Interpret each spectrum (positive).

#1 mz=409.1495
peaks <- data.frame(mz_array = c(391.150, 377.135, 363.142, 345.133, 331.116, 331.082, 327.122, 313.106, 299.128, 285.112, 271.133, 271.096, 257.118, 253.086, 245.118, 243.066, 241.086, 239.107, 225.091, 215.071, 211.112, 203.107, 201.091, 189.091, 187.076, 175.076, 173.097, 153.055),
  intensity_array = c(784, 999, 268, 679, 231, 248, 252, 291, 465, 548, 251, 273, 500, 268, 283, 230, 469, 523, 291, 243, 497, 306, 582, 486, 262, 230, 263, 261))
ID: Best ion formula, uncertain: C20H25O9+. Estimated probability 0.87. tR 374 s.
Peak assignments: 345.133 C19H21O6+ (CH2O2 + H2O lost); 331.082 C17H15O7+ (C3H10O2 lost); 327.122 C19H19O5+ (CH6O4 lost); 313.106 C18H17O5+ (C2H8O4 lost); 299.128 C18H19O4+; 285.112 C17H17O4+; 271.133 C17H19O3+; 271.096 C16H15O4+; 257.118 C16H17O3+; 245.118 C15H17O3+; 243.066 C14H11O4+; 241.086 C15H13O3+; 239.107 C16H15O2+; 225.091 C15H13O2+; 215.071 C13H11O3+; 211.112 C15H15O+; 203.107 C13H15O2+; 201.091 C13H13O2+; 189.091 C12H13O2+; 187.076 C12H11O2+; 175.076 C11H11O2+; 173.097 C12H13O+; 153.055 C8H9O3+

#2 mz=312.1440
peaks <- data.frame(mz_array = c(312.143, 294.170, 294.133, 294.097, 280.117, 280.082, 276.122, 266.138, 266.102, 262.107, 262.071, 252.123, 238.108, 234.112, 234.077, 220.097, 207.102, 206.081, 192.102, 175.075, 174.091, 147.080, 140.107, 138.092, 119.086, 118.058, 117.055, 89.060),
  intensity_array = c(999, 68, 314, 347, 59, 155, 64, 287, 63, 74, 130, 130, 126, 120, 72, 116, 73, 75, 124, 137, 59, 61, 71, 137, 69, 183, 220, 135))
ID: Ion C15H22NO6+, likely [M+H]+ of C15H21NO6; structure open. Estimated probability 0.93. tR 349 s.
Peak assignments: 312.143 precursor; 294.133 C15H20NO5+ (H2O lost); 280.117 C14H18NO5+ (CH4O lost); 276.122 C15H18NO4+ (2 H2O lost); 266.138 C14H20NO4+ (CH2O2 lost); 266.102 C13H16NO5+ (C2H6O lost); 262.107 C14H16NO4+ (CH6O2 lost); 252.123 C13H18NO4+ (C2H4O2 lost); 238.108 C12H16NO4+ (C3H6O2 lost); 234.112 C13H16NO3+ (C2H6O3 lost); 234.077 C12H12NO4+ (C3H10O2 lost); 220.097 C12H14NO3+ (C3H8O3 lost); 207.102 C12H15O3+; 206.081 C11H12NO3+; 192.102 C11H14NO2+; 175.075 C11H11O2+; 174.091 C11H12NO+; 147.080 C10H11O+; 140.107 C8H14NO+; 138.092 C8H12NO+; 119.086 C9H11+; 117.055 C5H9O3+; 89.060 C4H9O2+
Structure candidates for C15H21NO6 [M+H]+, most likely first: Domoic acid, CC(=CC=CC(C)C(=O)O)C1CNC(C(=O)O)C1CC(=O)O (24%); none of these (76%)

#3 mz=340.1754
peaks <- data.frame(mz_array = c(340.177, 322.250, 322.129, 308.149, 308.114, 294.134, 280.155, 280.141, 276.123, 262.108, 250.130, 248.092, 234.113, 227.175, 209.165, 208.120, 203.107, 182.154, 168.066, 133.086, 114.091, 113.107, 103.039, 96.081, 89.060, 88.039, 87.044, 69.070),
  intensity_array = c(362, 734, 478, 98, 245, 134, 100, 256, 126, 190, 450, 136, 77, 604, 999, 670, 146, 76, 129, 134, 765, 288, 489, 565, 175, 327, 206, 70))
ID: The ion is C17H26NO6+. This scan alone may not settle the call. tR 370 s.

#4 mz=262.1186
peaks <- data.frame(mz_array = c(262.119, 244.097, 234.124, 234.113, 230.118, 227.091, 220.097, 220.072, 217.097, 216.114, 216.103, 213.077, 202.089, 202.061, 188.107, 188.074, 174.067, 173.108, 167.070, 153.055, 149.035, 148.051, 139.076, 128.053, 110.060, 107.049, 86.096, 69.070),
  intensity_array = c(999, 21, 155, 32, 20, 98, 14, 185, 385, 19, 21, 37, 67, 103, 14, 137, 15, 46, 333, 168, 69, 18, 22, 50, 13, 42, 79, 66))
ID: Likely Imazapyr, CC(C)C1(C)NC(c2ncccc2C(=O)O)=NC1=O or a close isomer (C13H15N3O3, [M+H]+). Estimated probability 0.77. tR 379 s.
Peak assignments: 262.119 precursor; 234.124 C12H16N3O2+ (CO lost); 220.072 C10H10N3O3+ (C3H6 lost); 217.097 C12H13N2O2+ (CH3NO lost); 216.114 C12H14N3O+ (CH2O2 lost); 202.061 C10H8N3O2+ (C3H8O lost); 173.108 C11H13N2+ (C2H3NO3 lost); 167.070 C9H11O3+ (C4H5N3 lost); 153.055 C8H9O3+; 149.035 C7H5N2O2+; 148.051 C7H6N3O+; 139.076 C8H11O2+; 107.049 C7H7O+; 86.096 C5H12N+; 69.070 C5H9+
Structure candidates for C13H15N3O3 [M+H]+, most likely first: Imazapyr, CC(C)C1(C)NC(c2ncccc2C(=O)O)=NC1=O (25%); none of these (75%)

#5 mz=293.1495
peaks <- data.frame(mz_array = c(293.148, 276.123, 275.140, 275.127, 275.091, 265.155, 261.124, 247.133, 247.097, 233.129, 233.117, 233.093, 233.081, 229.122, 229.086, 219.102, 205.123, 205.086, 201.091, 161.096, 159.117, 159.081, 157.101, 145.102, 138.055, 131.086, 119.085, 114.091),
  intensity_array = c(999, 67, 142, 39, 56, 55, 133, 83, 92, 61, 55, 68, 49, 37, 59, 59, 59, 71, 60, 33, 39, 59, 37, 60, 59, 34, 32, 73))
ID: Ion C15H21N2O4+, likely [M+H]+ of C15H20N2O4; structure open. Estimated probability 0.83. tR 357 s.
Peak assignments: 293.148 precursor; 276.123 C15H18NO4+ (NH3 lost); 275.140 C15H19N2O3+ (H2O lost); 265.155 C14H21N2O3+ (CO lost); 261.124 C14H17N2O3+ (CH4O lost); 247.097 C14H15O4+ (CH6N2 lost); 233.129 C13H17N2O2+ (C2H4O2 lost); 233.117 C14H17O3+ (CH4N2O lost); 233.093 C12H13N2O3+ (C3H8O lost); 233.081 C13H13O4+ (C2H8N2 lost); 229.086 C14H13O3+ (CH8N2O lost); 219.102 C13H15O3+ (C2H6N2O lost); 205.123 C13H17O2+ (C2H4N2O2 lost); 205.086 C12H13O3+ (C3H8N2O lost); 201.091 C13H13O2+ (C2H8N2O2 lost); 161.096 C11H13O+; 159.117 C12H15+; 159.081 C11H11O+; 157.101 C12H13+; 145.102 C11H13+; 138.055 C7H8NO2+; 131.086 C10H11+; 119.085 C9H11+; 114.091 C6H12NO+

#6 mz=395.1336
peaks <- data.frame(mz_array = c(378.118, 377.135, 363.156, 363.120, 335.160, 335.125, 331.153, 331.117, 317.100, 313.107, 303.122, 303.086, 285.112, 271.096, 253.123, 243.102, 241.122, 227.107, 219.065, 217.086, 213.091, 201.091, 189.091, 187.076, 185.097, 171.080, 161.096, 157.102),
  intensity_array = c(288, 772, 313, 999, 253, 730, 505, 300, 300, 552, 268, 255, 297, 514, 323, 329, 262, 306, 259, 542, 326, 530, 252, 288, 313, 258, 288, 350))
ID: Best ion formula, uncertain: C19H23O9+. Estimated probability 0.58. tR 357 s.
Peak assignments: 331.117 C18H19O6+ (CH2O2 + H2O lost); 313.107 C18H17O5+ (CH6O4 lost); 303.122 C17H19O5+ (C2H4O4 lost); 303.086 C16H15O6+ (C3H8O3 lost); 285.112 C17H17O4+; 271.096 C16H15O4+; 253.123 C17H17O2+; 243.102 C15H15O3+; 241.122 C16H17O2+; 227.107 C15H15O2+; 219.065 C12H11O4+; 217.086 C13H13O3+; 213.091 C14H13O2+; 201.091 C13H13O2+; 189.091 C12H13O2+; 187.076 C12H11O2+; 185.097 C13H13O+; 171.080 C12H11O+; 161.096 C11H13O+; 157.102 C12H13+

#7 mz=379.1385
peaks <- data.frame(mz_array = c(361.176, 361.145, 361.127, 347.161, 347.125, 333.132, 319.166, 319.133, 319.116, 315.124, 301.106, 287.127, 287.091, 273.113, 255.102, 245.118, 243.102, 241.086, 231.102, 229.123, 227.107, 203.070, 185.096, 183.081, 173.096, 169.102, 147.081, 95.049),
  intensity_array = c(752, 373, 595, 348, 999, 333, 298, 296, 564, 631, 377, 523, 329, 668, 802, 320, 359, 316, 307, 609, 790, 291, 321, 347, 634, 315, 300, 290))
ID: Ion C19H23O8+, likely [M+H]+ of C19H22O8; structure open. Estimated probability 0.84. tR 376 s.
Peak assignments: 361.127 C19H21O7+ (H2O lost); 315.124 C18H19O5+ (CH2O2 + H2O lost); 287.127 C17H19O4+ (C2H4O4 lost); 287.091 C16H15O5+ (C3H8O3 lost); 273.113 C16H17O4+; 255.102 C16H15O3+; 245.118 C15H17O3+; 243.102 C15H15O3+; 241.086 C15H13O3+; 231.102 C14H15O3+; 229.123 C15H17O2+; 227.107 C15H15O2+; 203.070 C12H11O3+; 185.096 C13H13O+; 183.081 C13H11O+; 173.096 C12H13O+; 169.102 C13H13+; 147.081 C10H11O+; 95.049 C6H7O+

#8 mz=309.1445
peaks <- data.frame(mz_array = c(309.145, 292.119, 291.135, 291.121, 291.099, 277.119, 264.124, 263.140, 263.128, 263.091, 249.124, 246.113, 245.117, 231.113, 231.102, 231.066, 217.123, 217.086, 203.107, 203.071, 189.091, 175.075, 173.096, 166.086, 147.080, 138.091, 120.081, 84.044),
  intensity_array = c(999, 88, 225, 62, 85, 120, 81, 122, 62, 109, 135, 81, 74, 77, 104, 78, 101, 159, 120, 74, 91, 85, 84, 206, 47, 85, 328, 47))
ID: Ion C15H21N2O5+, likely [M+H]+ of C15H20N2O5; structure open. Estimated probability 0.84. tR 353 s.
Peak assignments: 309.145 precursor; 292.119 C15H18NO5+ (NH3 lost); 277.119 C14H17N2O4+ (CH4O lost); 264.124 C14H18NO4+ (CH3NO lost); 263.091 C14H15O5+ (CH6N2 lost); 249.124 C13H17N2O3+ (C2H4O2 lost); 246.113 C14H16NO3+ (CH5NO2 lost); 231.113 C13H15N2O2+ (C2H6O3 lost); 231.102 C14H15O3+ (CH6N2O2 lost); 231.066 C13H11O4+ (C2H10N2O lost); 217.123 C14H17O2+ (CH4N2O3 lost); 217.086 C13H13O3+ (C2H8N2O2 lost); 203.107 C13H15O2+; 203.071 C12H11O3+; 189.091 C12H13O2+; 175.075 C11H11O2+; 173.096 C12H13O+; 166.086 C9H12NO2+; 147.080 C10H11O+; 138.091 C8H12NO+; 120.081 C8H10N+; 84.044 C4H6NO+
Structure candidates for C15H20N2O5 [M+H]+, most likely first: COC(=O)C(Cc1ccccc1)NC(=O)CCC(N)C(=O)O (in silico) (8%); COC(=O)C(N)CCC(=O)NC(Cc1ccccc1)C(=O)O (in silico) (3%); none of these (89%)

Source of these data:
Listed for the study as a whole: Synechococcus, environmental samples
Mass spectrometer: Q Exactive
Preparation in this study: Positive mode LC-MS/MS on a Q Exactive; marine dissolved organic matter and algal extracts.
Method: positive mode MS/MS, Q Exactive
Title: DOM Interlab-LCMS 2021 - lab22
